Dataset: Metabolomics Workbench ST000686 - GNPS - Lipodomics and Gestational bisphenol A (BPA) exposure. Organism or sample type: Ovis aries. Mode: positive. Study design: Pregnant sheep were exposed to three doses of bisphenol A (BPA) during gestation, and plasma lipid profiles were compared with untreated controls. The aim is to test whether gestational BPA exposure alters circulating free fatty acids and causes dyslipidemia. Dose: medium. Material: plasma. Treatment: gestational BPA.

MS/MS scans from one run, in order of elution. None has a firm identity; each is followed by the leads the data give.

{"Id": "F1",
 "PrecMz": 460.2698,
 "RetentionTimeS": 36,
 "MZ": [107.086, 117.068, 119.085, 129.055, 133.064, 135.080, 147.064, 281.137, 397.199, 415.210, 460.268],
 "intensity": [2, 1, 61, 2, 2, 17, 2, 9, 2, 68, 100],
 "annotation": ["", "", "C9H11+", "", "", "C9H11O+", "", "C15H21O5+", "", "C24H31O6+ loss of C2H7N", "precursor"]}
-> Best ion formula, uncertain: C26H38NO6+. (p = 0.59)

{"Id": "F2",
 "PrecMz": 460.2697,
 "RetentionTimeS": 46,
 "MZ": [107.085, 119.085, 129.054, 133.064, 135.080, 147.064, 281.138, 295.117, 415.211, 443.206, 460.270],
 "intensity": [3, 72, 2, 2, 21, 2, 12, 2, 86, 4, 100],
 "annotation": ["", "C9H11+", "", "", "C9H11O+", "", "C15H21O5+", "", "C24H31O6+ loss of C2H7N", "", "precursor"]}
-> Best ion formula, uncertain: C26H38NO6+. (p = 0.59)

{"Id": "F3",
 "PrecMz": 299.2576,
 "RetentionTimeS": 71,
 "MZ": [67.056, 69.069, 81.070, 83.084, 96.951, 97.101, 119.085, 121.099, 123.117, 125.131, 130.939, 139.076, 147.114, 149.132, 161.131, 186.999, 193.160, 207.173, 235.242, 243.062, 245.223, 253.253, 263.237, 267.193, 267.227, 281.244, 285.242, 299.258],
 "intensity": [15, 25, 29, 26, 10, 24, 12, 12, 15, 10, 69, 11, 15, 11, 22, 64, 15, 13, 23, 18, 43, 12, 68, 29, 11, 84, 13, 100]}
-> Ion formula C18H35O3+; adduct and structure open. Possibly formed in the source.

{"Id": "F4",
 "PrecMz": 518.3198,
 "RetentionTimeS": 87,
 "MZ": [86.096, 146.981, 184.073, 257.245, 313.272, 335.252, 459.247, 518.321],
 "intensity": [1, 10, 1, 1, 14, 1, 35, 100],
 "annotation": ["", "C2H5NaO4P+", "", "", "C19H37O3+", "", "C21H41NaO7P+ loss of C3H9N", "precursor"]}
-> A weak lead: LPC 16:0, C24H50NO7P, [M+Na]+. (p = 0.64)

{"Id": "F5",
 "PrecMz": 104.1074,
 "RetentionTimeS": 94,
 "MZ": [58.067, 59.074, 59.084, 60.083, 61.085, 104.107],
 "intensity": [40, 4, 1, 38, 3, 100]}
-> Ion formula C5H14NO+; adduct and structure open. A better scan would help confirm this.

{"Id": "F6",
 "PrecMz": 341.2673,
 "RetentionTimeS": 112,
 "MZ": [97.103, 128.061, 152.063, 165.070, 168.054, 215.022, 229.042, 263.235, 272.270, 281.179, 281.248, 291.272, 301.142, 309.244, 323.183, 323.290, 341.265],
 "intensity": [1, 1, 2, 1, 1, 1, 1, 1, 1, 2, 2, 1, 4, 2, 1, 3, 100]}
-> Best ion formula, uncertain: C18H38NaO4+. This ion alone may not settle the call.

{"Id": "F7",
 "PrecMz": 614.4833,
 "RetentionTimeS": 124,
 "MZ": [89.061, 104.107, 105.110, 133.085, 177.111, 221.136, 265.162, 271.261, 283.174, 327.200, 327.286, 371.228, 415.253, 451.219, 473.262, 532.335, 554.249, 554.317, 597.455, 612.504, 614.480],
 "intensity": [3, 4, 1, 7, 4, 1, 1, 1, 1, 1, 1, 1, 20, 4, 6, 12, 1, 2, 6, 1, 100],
 "annotation": ["", "", "", "C6H13O3+", "C8H17O4+", "C10H21O5+", "", "", "", "", "", "C16H35O9+", "C18H39O10+", "", "", "", "", "", "C31H65O10+ loss of NH3", "", "precursor"]}
-> Likely formula C31H64O10 ([M+NH4]+, ion C31H68NO10+). (p = 0.85).
Ranked candidates for C31H64O10 [M+NH4]+: 17% CCCCCCCCCCCCCOCCOCCOCCOCCOCCOCCOCCOCCOCCO | 7% CC(C)CCCCCCCCCCOCCOCCOCCOCCOCCOCCOCCOCCOCCO | 6% CCCCCCCCCCCC(C)OCCOCCOCCOCCOCCOCCOCCOCCOCCO (in silico) | 70% other

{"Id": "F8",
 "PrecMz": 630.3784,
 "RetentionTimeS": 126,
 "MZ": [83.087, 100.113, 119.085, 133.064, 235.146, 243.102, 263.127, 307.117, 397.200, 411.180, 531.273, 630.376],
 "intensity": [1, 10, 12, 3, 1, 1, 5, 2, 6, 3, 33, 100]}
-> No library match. Candidate ion formulas, none certain: C39H52NO6+ 0.29. Low-mass fragments fit 119.085 C9H11+, 100.113 C6H14N+.

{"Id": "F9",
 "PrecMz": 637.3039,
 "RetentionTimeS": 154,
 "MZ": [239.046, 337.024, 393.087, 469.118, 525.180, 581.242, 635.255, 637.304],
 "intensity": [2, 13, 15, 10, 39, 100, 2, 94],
 "annotation": ["", "", "C15H23O8P2+", "C21H27O8P2+", "C25H35O8P2+", "C29H43O8P2+ loss of C4H8", "", "precursor"]}
-> Best ion formula, uncertain: C33H51O8P2+. This ion alone may not settle the call. (p = 0.76)

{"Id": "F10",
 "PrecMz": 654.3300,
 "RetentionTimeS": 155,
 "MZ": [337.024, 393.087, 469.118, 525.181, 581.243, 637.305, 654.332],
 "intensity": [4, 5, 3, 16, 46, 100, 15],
 "annotation": ["", "", "", "C25H35O8P2+", "C29H43O8P2+ loss of C4H11N", "C33H51O8P2+ loss of NH3", "precursor"]}
-> Tentatively CC(C)(C)c1ccc(OP2(=O)OCC3(CO2)COP(=O)(Oc2ccc(C(C)(C)C)cc2C(C)(C)C)OC3)c(C(C)(C)C)c1 (C33H50O8P2, [M+NH4]+). (p = 0.63).
Ranked candidates for C33H50O8P2 [M+NH4]+: 63% CC(C)(C)c1ccc(OP2(=O)OCC3(CO2)COP(=O)(Oc2ccc(C(C)(C)C)cc2C(C)(C)C)OC3)c(C(C)(C)C)c1 | 37% other

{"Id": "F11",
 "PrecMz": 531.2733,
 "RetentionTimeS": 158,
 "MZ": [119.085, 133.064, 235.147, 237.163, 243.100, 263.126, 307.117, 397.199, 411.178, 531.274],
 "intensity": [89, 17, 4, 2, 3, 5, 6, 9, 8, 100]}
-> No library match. Candidate ion formulas, none certain: C33H39O6+ 0.53. If C33H39O6+: fragment formulas: 411.178 C24H27O6+, 397.199 C24H29O5+, 307.117 C16H19O6+, 263.126 C15H19O4+, 235.147 C18H19+, 133.064 C9H9O+, 119.085 C9H11+.

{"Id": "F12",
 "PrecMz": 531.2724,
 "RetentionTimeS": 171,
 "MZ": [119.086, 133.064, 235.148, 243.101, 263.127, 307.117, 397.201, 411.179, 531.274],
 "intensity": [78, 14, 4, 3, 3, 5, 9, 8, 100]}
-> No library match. Candidate ion formulas, none certain: C33H39O6+ 0.44. Low-mass fragments fit 119.086 C9H11+.

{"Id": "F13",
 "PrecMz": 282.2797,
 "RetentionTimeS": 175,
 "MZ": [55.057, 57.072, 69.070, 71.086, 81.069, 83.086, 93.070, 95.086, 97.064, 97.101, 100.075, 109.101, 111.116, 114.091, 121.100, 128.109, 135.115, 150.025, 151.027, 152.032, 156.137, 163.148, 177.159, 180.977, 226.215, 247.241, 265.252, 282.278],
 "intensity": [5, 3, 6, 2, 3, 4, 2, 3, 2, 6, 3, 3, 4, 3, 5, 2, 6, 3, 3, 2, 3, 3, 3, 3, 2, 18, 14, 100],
 "annotation": ["", "", "C5H9+", "", "C6H9+", "C6H11+", "C7H9+", "C7H11+", "C6H9O+", "C7H13+", "C5H10NO+", "C8H13+", "C8H15+", "C6H12NO+", "C9H13+", "", "", "", "", "", "C9H18NO+", "", "", "", "C14H28NO+ loss of C4H8", "C18H31+ loss of H2O + NH3", "C18H33O+ loss of NH3", "precursor"]}
-> A weak lead: FA 18:1 amide, C18H35NO, [M+H]+. (p = 0.50)

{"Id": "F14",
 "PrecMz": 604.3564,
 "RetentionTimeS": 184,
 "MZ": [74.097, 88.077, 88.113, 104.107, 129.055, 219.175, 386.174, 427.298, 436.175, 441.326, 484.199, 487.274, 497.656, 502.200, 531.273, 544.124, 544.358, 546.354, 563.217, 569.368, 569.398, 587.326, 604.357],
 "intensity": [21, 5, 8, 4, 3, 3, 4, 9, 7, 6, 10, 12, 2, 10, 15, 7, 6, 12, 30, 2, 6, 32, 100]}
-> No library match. No formula scored well. Precursor loses NH3 to 587.326. Low-mass fragments fit 129.055 C6H9O3+, 104.107 C5H14NO+.

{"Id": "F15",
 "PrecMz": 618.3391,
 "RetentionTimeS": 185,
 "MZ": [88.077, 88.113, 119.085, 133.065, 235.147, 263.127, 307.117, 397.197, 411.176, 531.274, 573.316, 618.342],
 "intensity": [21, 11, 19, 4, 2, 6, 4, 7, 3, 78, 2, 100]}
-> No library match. Candidate ion formulas, none certain: C30H53NO10P+ 0.28. Low-mass fragments fit 119.085 C9H11+.
